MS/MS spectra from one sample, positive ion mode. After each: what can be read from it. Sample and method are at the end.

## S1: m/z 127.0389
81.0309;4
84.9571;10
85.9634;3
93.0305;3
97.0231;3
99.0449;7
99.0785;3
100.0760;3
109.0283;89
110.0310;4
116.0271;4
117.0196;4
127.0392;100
Ion formula C6H7O3+; adduct and structure open. A better scan would help confirm this. RT = 41 s.
Peak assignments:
m/z 99.0449 C5H7O2+ (CO lost)
m/z 109.0283 C6H5O2+ (H2O lost)
m/z 127.0392 C6H7O3+ (precursor)

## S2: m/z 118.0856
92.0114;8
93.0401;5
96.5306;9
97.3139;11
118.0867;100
Tentative composition C5H12NO2+. A better scan would help confirm this. RT = 57 s

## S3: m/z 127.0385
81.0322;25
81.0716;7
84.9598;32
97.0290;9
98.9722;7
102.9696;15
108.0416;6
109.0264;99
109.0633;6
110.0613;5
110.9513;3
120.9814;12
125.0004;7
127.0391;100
Ion formula C6H7O3+; adduct and structure open. A better scan would help confirm this. RT = 63 s

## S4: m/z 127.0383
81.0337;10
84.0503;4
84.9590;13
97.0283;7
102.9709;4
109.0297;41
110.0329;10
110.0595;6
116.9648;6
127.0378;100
Ion formula C6H7O3+; adduct and structure open. A better scan would help confirm this. RT = 84 s

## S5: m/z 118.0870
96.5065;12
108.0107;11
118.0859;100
Tentative composition C5H12NO2+. A better scan would help confirm this. RT = 105 s

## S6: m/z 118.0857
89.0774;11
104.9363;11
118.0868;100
Tentative composition C5H12NO2+. A better scan would help confirm this. RT = 133 s

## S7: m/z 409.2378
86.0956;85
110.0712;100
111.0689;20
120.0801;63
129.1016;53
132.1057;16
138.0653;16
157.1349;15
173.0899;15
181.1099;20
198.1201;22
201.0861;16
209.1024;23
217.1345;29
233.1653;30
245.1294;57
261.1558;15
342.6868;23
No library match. No formula scored well. By mass alone: 120.0801 C8H10N+, 86.0956 C5H12N+. RT = 151 s

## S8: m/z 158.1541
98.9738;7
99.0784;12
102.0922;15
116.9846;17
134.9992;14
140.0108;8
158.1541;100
C9H20NO+; most likely C9H19NO as [M+H]+. No structure assigned. RT = 202 s

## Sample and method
Sample metadata: blank injection
